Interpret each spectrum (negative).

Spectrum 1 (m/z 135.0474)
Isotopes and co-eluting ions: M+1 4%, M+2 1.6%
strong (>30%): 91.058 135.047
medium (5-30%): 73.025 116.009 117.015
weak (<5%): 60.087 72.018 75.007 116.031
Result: Formula candidates: C5H11O2S-, score 0.22. Precursor loses CO2 to 91.058. It comes off at 573 s. Energy setting: 30.

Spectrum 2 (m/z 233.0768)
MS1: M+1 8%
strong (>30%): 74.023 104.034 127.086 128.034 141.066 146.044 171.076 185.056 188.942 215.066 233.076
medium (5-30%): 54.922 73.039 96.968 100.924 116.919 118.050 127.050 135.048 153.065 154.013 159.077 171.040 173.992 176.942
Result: Tentatively H-glu-ser-oh, NC(CCC(=O)O)C(=O)NC(CO)C(=O)O or a related isomer (C8H14N2O6, [M-H]-). Confidence 0.52. It comes off at 573 s. Energy setting: 30.
Candidates for C8H14N2O6 [M-H]-, with the chance of each: 52% H-glu-ser-oh, NC(CCC(=O)O)C(=O)NC(CO)C(=O)O; 12% NC(CCC(=O)NC(CO)C(=O)O)C(=O)O; 36% other
Fragment ions: 233.076 precursor; 215.066 C8H11N2O5- (H2O lost); 185.056 C7H9N2O4- (CH4O2 lost); 171.076 C7H11N2O3- (CH2O3 lost); 171.040 C6H7N2O4- (C2H6O2 lost); 159.077 C6H11N2O3- (C2H2O3 lost); 154.013 C6H4NO4- (C2H9NO2 lost); 153.065 C7H9N2O2- (CH4O4 lost); 146.044 C5H8NO4- (C3H5NO2 lost); 141.066 C6H9N2O2- (C2H4O4 lost); 128.034 C5H6NO3-; 127.086 C6H11N2O-; 127.050 C5H7N2O2-; 118.050 C4H8NO3-; 104.034 C3H6NO3-; 74.023 C2H4NO2-; 73.039 C2H5N2O-

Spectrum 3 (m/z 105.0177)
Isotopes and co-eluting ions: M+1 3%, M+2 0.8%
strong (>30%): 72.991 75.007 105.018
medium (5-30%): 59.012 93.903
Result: Ion formula probably C3H5O4-. Confidence 0.85. It comes off at 576 s. Energy setting: 30.
Fragment ions: 105.018 precursor; 75.007 C2H3O3- (CH2O lost); 72.991 C2HO3- (CH4O lost); 59.012 C2H3O2- (CH2O2 lost)

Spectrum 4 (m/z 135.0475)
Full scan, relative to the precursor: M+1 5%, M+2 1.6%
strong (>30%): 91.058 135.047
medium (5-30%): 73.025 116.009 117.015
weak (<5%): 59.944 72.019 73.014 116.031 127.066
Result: Formula candidates: C5H11O2S-, score 0.10. Precursor loses CO2 to 91.058. It comes off at 576 s. Energy setting: 30.

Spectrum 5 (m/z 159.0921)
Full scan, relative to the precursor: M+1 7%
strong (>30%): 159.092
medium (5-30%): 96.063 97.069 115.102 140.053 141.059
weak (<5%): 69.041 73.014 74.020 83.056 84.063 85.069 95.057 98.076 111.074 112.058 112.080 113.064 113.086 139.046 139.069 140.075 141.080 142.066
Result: Precursor loses CO2 to 115.102. Fragments with one fitting formula: 142.066 C10H8N-. It comes off at 578 s. Energy setting: 30.

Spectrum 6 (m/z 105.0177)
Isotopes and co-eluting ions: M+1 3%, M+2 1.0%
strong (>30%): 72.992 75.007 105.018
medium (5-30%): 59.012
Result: Ion formula probably C3H5O4-. Confidence 0.85. It comes off at 579 s. Energy setting: 30.
Fragment ions: 105.018 precursor; 75.007 C2H3O3- (CH2O lost); 72.992 C2HO3- (CH4O lost); 59.012 C2H3O2- (CH2O2 lost)

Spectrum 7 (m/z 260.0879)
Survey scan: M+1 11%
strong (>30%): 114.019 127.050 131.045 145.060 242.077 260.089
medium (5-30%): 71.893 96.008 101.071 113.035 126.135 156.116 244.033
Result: Likely formula C9H15N3O6 ([M-H]-, ion C9H14N3O6-). Class: Carboxylic acids and derivatives. Confidence 0.97. It comes off at 579 s. Energy setting: 30.
Candidates for C9H15N3O6 [M-H]-, with the chance of each: 29% aspartylglutamine, NC(=O)CCC(NC(=O)C(N)CC(=O)O)C(=O)O; 13% glu-asn, NC(=O)CC(NC(=O)C(N)CCC(=O)O)C(=O)O; 58% other
Fragment ions: 260.089 precursor; 242.077 C9H12N3O5- (H2O lost); 145.060 C5H9N2O3-; 131.045 C4H7N2O3-; 127.050 C5H7N2O2-; 114.019 C4H4NO3-; 113.035 C4H5N2O2-; 101.071 C4H9N2O-; 96.008 C4H2NO2-

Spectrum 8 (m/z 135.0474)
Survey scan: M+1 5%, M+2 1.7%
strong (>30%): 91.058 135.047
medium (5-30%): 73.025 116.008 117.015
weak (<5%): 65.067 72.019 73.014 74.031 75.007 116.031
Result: Formula candidates: C5H11O2S-, score 0.15. Precursor loses CO2 to 91.058. It comes off at 579 s. Energy setting: 30.

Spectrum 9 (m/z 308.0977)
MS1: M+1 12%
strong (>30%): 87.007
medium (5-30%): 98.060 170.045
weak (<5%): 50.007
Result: [M-H]- of C11H19NO9, probably N-acetylneuraminate, CC(=O)NC1C(O)CC(O)(C(=O)O)OC1C(O)C(O)CO. Confidence 0.80. It comes off at 581 s. Energy setting: 30.
Candidates for C11H19NO9 [M-H]-, with the chance of each: 80% N-acetylneuraminate, CC(=O)NC1C(O)CC(O)(C(=O)O)OC1C(O)C(O)CO; 8% Aceneuramic acid, CC(=O)NC(C(O)CC(=O)C(=O)O)C(O)C(O)C(O)CO; 12% other
Fragment ions: 170.045 C7H8NO4-; 98.060 C5H8NO-; 87.007 C3H3O3-

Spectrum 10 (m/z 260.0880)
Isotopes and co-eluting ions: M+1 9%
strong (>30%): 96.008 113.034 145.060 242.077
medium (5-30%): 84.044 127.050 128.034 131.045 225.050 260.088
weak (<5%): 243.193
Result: Likely formula C9H15N3O6 ([M-H]-, ion C9H14N3O6-). Confidence 0.98. It comes off at 583 s. Energy setting: 30.
Candidates for C9H15N3O6 [M-H]-, with the chance of each: 29% aspartylglutamine, NC(=O)CCC(NC(=O)C(N)CC(=O)O)C(=O)O; 13% glu-asn, NC(=O)CC(NC(=O)C(N)CCC(=O)O)C(=O)O; 58% other
Fragment ions: 260.088 precursor; 242.077 C9H12N3O5- (H2O lost); 225.050 C9H9N2O5- (H2O + NH3 lost); 145.060 C5H9N2O3-; 131.045 C4H7N2O3-; 128.034 C5H6NO3-; 127.050 C5H7N2O2-; 113.034 C4H5N2O2-; 96.008 C4H2NO2-; 84.044 C4H6NO-

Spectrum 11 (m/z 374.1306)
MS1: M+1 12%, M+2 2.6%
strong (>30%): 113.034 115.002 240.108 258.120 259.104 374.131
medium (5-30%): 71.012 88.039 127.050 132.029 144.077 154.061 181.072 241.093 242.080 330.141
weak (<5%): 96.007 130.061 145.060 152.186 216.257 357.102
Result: Precursor loses CO2 to 330.141. Fragments with one fitting formula: 115.002 C4H3O4-, 88.039 C3H6NO2-, 71.012 C3H3O2-. It comes off at 583 s. Energy setting: 30.

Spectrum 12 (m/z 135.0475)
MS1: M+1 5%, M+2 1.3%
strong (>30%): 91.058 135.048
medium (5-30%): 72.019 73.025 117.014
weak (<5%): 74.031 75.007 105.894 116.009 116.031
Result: Formula candidates: C5H11O2S-, score 0.10. Precursor loses CO2 to 91.058. It comes off at 583 s. Energy setting: 30.

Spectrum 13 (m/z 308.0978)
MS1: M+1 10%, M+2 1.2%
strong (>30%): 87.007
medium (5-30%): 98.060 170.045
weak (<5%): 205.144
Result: [M-H]- of C11H19NO9, probably N-acetylneuraminate, CC(=O)NC1C(O)CC(O)(C(=O)O)OC1C(O)C(O)CO. Class: Organooxygen compounds. Confidence 0.80. It comes off at 584 s. Energy setting: 30.
Candidates for C11H19NO9 [M-H]-, with the chance of each: 80% N-acetylneuraminate, CC(=O)NC1C(O)CC(O)(C(=O)O)OC1C(O)C(O)CO; 8% Aceneuramic acid, CC(=O)NC(C(O)CC(=O)C(=O)O)C(O)C(O)C(O)CO; 12% other
Fragment ions: 170.045 C7H8NO4-; 98.060 C5H8NO-; 87.007 C3H3O3-

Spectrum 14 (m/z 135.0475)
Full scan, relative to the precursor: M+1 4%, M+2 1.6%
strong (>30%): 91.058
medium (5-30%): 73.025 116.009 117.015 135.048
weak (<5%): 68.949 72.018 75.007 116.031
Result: Formula candidates: C5H11O2S-, score 0.15. Precursor loses CO2 to 91.058. It comes off at 586 s. Energy setting: 30.

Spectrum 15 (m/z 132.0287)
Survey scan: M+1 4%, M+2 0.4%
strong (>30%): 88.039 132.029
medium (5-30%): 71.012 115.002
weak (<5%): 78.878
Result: Tentatively Aspartic acid, NC(CC(=O)O)C(=O)O (C4H7NO4, [M-H]-). Class: Carboxylic acids and derivatives. Confidence 0.55. It comes off at 587 s. Energy setting: 30.
Candidates for C4H7NO4 [M-H]-, with the chance of each: 55% Aspartic acid, NC(CC(=O)O)C(=O)O; 45% other
Fragment ions: 132.029 precursor; 115.002 C4H3O4- (NH3 lost); 88.039 C3H6NO2- (CO2 lost); 71.012 C3H3O2- (CH3NO2 lost)

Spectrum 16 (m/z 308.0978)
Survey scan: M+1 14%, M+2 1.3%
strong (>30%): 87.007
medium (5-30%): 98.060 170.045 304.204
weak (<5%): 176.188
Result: [M-H]- of C11H19NO9, probably N-acetylneuraminate, CC(=O)NC1C(O)CC(O)(C(=O)O)OC1C(O)C(O)CO. Confidence 0.80. It comes off at 587 s. Energy setting: 30.
Candidates for C11H19NO9 [M-H]-, with the chance of each: 80% N-acetylneuraminate, CC(=O)NC1C(O)CC(O)(C(=O)O)OC1C(O)C(O)CO; 8% Aceneuramic acid, CC(=O)NC(C(O)CC(=O)C(=O)O)C(O)C(O)C(O)CO; 12% other
Fragment ions: 170.045 C7H8NO4-; 98.060 C5H8NO-; 87.007 C3H3O3-

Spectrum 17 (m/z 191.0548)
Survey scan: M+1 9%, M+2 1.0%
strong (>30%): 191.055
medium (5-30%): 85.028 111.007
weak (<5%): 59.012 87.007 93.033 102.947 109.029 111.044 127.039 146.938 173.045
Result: [M-H]- of C7H12O6, probably Quinic acid, O=C(O)C1(O)CC(O)C(O)C(O)C1. Confidence 0.87. It comes off at 588 s. Energy setting: 30.
Candidates for C7H12O6 [M-H]-, with the chance of each: 87% Quinic acid, O=C(O)C1(O)CC(O)C(O)C(O)C1; 13% other
Fragment ions: 191.055 precursor; 173.045 C7H9O5- (H2O lost); 127.039 C6H7O3- (CH2O2 + H2O lost); 111.044 C6H7O2- (CH4O4 lost); 111.007 C5H3O3- (C2H8O3 lost); 109.029 C6H5O2- (CH6O4 lost); 93.033 C6H5O- (CH6O5 lost); 87.007 C3H3O3-; 85.028 C4H5O2-; 59.012 C2H3O2- acetate or sugar cross-ring ion

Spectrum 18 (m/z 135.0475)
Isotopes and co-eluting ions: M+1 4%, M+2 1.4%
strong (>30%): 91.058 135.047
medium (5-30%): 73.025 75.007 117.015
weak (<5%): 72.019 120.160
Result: Formula candidates: C5H11O2S-, score 0.10. Precursor loses CO2 to 91.058. It comes off at 589 s. Energy setting: 30.

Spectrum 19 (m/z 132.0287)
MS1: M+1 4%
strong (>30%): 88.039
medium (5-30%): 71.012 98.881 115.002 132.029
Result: Tentatively Aspartic acid, NC(CC(=O)O)C(=O)O (C4H7NO4, [M-H]-). Confidence 0.55. It comes off at 590 s. Energy setting: 30.
Candidates for C4H7NO4 [M-H]-, with the chance of each: 55% Aspartic acid, NC(CC(=O)O)C(=O)O; 45% other
Fragment ions: 132.029 precursor; 115.002 C4H3O4- (NH3 lost); 88.039 C3H6NO2- (CO2 lost); 71.012 C3H3O2- (CH3NO2 lost)

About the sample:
Sample origin: Homo sapiens
MS platform: Thermo Q Exactive Plus Orbitrap
Material: jejunum lumen supernatant
Method: HILIC, negative mode
Time: time point 17
Run details: factor: Time point 17
Title: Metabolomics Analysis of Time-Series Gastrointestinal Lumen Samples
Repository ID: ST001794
